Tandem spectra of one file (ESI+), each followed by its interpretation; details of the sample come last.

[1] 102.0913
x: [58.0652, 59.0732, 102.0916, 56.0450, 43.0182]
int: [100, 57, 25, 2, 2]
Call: Likely Glycine betaine aldehyde, C[N+](C)(C)CC=O or a close isomer (C5H12NO, [M]+). Estimated probability 0.84. RT = 22.6 min.
Annotated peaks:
58.0652: C3H8N+ (loss of C2H4O)
102.0916: C5H12NO+ (precursor)
Possible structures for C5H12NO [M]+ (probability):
Glycine betaine aldehyde, C[N+](C)(C)CC=O: 0.47
not listed: 0.53

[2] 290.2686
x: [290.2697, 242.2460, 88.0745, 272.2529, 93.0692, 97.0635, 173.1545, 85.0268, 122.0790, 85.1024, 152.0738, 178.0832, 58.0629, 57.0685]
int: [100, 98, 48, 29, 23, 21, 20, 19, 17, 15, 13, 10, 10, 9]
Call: The ion is C16H36NO3+. RT = 22.7 min

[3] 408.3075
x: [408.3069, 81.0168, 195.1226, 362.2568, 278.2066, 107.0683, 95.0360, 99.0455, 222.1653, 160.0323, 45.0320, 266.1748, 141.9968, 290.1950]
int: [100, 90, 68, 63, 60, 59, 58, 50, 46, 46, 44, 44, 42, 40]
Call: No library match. No confident formula. RT = 22.7 min

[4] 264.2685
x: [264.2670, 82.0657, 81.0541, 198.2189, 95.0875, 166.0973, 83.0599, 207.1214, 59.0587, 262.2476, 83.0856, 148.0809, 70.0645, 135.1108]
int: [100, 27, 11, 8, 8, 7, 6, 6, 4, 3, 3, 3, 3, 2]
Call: Best ion formula, uncertain: C18H34N+. RT = 22.7 min

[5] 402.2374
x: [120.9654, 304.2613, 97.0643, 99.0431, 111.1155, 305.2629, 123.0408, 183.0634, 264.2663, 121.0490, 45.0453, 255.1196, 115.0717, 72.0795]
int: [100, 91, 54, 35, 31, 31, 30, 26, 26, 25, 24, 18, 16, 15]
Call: Best ion formula, uncertain: C18H38NNaO5P+. RT = 22.9 min

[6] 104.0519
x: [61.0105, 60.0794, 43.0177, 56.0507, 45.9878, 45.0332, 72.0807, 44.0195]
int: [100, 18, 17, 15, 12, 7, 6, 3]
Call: Best ion formula, uncertain: C4H10NS+. Estimated probability 0.85. RT = 22.9 min.
Annotated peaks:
61.0105: C2H5S+ (loss of C2H5N)
72.0807: C4H10N+ (loss of S)

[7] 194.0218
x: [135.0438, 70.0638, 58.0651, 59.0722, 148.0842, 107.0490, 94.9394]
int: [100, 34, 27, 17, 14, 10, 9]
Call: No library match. No confident formula. Fragments with one fitting formula: 58.0651 C3H8N+. RT = 22.9 min

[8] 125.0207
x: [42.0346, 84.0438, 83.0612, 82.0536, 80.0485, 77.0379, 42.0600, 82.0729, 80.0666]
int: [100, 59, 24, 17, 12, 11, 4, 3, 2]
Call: The ion is C4H6NaO3+. This ion alone may not settle the call. Some main peaks are unassigned, so the spectrum may be mixed. RT = 23.1 min

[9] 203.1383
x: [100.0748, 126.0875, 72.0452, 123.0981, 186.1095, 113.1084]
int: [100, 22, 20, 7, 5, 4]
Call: Best ion formula, uncertain: C9H19N2O3+. The call may need more than this one scan. Estimated probability 0.81. RT = 23.2 min.
Annotated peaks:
72.0452: C3H6NO+ (loss of C6H13NO2)
100.0748: C5H10NO+ (loss of C4H9NO2)
Possible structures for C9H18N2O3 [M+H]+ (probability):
N-Acetylisoputreanine, CC(=O)NCCCNCCCC(=O)O: 0.47
not listed: 0.53

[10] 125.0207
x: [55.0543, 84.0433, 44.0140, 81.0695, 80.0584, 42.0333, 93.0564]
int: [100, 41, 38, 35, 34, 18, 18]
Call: Best ion formula, uncertain: C4H6NaO3+. This scan alone may not settle the call. Some main peaks are unassigned, so the spectrum may be mixed. RT = 23.6 min

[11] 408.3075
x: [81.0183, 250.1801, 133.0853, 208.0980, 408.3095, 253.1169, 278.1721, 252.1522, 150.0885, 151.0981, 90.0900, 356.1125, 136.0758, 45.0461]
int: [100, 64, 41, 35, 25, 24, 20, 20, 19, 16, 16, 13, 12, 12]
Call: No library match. No confident formula. Fragments with one fitting formula: 136.0758 C8H10NO+. RT = 23.8 min

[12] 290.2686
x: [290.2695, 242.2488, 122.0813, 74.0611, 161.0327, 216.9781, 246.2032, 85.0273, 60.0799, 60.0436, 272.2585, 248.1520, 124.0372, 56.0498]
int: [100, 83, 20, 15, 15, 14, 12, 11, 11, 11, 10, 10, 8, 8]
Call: Best ion formula, uncertain: C16H36NO3+. RT = 23.9 min

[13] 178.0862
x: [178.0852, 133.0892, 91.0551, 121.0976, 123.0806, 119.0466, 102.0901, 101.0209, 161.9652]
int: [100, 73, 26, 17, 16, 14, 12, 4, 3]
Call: Likely formula C10H11NO2 ([M+H]+, ion C10H12NO2+). Estimated probability 0.87. RT = 23.9 min.
Annotated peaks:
123.0806: C8H11O+ (loss of C2HNO)
133.0892: C9H11N+•
178.0852: C10H12NO2+ (precursor)

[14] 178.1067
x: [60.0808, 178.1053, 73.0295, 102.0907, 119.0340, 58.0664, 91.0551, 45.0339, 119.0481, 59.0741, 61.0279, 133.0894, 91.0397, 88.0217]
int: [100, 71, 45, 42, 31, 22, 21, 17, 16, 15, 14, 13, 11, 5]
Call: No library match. No confident formula. Mass differences fit C3H9N to 119.0340. Fragments with one fitting formula: 119.0340 C4H7O4+, 61.0279 C2H5O2+, 60.0808 C3H10N+, 45.0339 C2H5O+. RT = 24.3 min

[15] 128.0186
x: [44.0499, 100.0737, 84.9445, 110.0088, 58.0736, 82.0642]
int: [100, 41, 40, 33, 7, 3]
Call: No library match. No confident formula. Mass differences fit H2O to 110.0088. RT = 24.4 min

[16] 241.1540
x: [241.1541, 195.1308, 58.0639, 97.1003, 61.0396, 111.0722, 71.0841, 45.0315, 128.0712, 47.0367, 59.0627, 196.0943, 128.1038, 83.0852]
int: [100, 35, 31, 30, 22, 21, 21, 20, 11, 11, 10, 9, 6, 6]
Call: Best ion formula, uncertain: C12H21N2O3+. The call may need more than this one scan. RT = 24.4 min

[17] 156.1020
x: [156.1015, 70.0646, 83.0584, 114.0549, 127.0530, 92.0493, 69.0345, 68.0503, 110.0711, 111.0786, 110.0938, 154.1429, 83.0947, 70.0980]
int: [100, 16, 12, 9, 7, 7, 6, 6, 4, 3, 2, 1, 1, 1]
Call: Likely formula C8H13NO2 ([M+H]+, ion C8H14NO2+). Estimated probability 0.71. RT = 24.5 min.
Annotated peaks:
68.0503: C4H6N+ (loss of C4H8O2)
70.0646: C4H8N+ (loss of C4H6O2)
92.0493: C6H6N+ (loss of C2H8O2)
114.0549: C5H8NO2+ (loss of C3H6)
156.1015: C8H14NO2+ (precursor)
Possible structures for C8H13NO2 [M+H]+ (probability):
4-amino-5-methyl-5-propan-2-ylfuran-2-one, CC(C)C1(C)OC(=O)C=C1N: 0.10
2-(aziridin-1-yl)ethyl 2-methylprop-2-enoate, C=C(C)C(=O)OCCN1CC1: 0.04
not listed: 0.86

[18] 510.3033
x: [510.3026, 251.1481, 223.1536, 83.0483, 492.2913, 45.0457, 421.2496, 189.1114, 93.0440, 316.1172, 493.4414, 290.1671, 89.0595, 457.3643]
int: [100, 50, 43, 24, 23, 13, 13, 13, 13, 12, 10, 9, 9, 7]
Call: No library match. No confident formula. Fragments with one fitting formula: 93.0440 C5H5N2+, 89.0595 C4H9O2+. RT = 24.6 min

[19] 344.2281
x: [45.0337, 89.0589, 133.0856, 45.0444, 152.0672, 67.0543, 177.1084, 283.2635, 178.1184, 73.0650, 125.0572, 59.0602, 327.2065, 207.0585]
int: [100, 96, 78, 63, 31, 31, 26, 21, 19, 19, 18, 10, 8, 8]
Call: Likely heptaethylene glycol, OCCOCCOCCOCCOCCOCCOCCO (C14H30O8, [M+NH4]+). Class: Organooxygen compounds. This scan alone may not settle the call. Estimated probability 0.81. RT = 24.7 min.
Annotated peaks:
45.0337: C2H5O+
67.0543: C5H7+
73.0650: C4H9O+
89.0589: C4H9O2+
133.0856: C6H13O3+
Possible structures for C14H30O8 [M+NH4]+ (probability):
heptaethylene glycol, OCCOCCOCCOCCOCCOCCOCCO: 0.81
not listed: 0.19

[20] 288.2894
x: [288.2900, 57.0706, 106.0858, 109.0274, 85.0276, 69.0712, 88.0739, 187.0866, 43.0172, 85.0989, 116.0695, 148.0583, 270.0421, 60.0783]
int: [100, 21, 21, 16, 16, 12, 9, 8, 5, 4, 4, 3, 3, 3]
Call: The ion is C17H38NO2+. RT = 24.7 min

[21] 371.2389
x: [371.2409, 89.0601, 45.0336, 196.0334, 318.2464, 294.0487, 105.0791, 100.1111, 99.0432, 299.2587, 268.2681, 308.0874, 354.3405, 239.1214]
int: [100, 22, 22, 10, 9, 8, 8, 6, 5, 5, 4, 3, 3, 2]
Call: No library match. No confident formula. Fragments with one fitting formula: 89.0601 C4H9O2+, 45.0336 C2H5O+. RT = 24.8 min

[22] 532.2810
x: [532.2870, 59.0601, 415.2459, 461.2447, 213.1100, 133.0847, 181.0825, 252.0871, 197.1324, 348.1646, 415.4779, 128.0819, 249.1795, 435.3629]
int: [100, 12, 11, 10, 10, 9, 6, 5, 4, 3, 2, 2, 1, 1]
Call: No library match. No confident formula. Fragments with one fitting formula: 128.0819 C5H10N3O+, 59.0601 C2H7N2+. RT = 24.9 min

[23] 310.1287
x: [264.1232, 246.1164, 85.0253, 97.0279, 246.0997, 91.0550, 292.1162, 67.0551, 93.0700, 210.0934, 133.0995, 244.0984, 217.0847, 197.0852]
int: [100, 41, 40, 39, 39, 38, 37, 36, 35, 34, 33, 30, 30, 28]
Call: Best ion formula, uncertain: C15H20NO6+. RT = 25.0 min

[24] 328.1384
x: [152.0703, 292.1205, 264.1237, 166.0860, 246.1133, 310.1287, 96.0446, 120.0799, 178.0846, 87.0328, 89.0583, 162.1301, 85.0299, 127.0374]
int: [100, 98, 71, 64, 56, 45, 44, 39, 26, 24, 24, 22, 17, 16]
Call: Likely formula C15H21NO7 ([M+H]+, ion C15H22NO7+). RT = 25.1 min

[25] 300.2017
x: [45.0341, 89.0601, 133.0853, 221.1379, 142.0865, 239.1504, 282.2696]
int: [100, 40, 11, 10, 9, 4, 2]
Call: Likely Hexaethylene glycol, OCCOCCOCCOCCOCCOCCO (C12H26O7, [M+NH4]+). Estimated probability 0.89. RT = 25.1 min.
Annotated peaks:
45.0341: C2H5O+
89.0601: C4H9O2+
133.0853: C6H13O3+ (loss of C6H17NO4)
221.1379: C10H21O5+ (loss of C2H9NO2)
Possible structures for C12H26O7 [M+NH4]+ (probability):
Hexaethylene glycol, OCCOCCOCCOCCOCCOCCO: 0.89
not listed: 0.11

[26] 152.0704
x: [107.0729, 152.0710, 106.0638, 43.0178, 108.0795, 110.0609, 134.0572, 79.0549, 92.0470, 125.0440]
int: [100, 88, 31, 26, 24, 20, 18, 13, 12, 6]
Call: Likely formula C8H9NO2 ([M+H]+, ion C8H10NO2+). This scan alone may not settle the call. Estimated probability 0.92. RT = 25.1 min.
Annotated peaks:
43.0178: C2H3O+ (loss of C6H7NO)
79.0549: C6H7+ (loss of C2H3NO2)
107.0729: C7H9N+•
110.0609: C6H8NO+ (loss of C2H2O)
152.0710: C8H10NO2+ (precursor)
Possible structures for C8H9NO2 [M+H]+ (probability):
6-isocyanato-4-methylhexa-1,4-dien-3-one, C=CC(=O)C(C)=CCN=C=O: 0.08
2-(6-methyl-3-pyridinyl)acetic acid, Cc1ccc(CC(=O)O)cn1: 0.05
2-(3-aminophenyl)acetic acid, Nc1cccc(CC(=O)O)c1: 0.04
not listed: 0.83

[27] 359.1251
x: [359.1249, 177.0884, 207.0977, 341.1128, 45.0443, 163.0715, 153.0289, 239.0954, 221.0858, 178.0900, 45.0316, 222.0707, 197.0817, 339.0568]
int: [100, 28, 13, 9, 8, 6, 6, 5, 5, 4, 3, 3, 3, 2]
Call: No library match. No confident formula. Fragments with one fitting formula: 153.0289 C6H5N2O3+. RT = 25.2 min

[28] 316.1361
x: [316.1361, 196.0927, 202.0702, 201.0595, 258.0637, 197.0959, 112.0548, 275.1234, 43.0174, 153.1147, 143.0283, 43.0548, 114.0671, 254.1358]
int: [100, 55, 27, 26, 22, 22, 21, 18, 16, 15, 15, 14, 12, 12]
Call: Best ion formula, uncertain: C12H23NNaO7+. This scan alone may not settle the call. RT = 25.2 min

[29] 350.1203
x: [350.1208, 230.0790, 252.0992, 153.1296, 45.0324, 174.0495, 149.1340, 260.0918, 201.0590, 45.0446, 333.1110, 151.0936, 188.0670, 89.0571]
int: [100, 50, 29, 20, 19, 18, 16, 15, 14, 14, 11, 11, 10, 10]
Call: Best ion formula, uncertain: C15H21NNaO7+. RT = 25.3 min

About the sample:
Organism: Homo sapiens
Instrument: 6545 Q-TOF LC/MS
Dose: 10 uL injection
Project: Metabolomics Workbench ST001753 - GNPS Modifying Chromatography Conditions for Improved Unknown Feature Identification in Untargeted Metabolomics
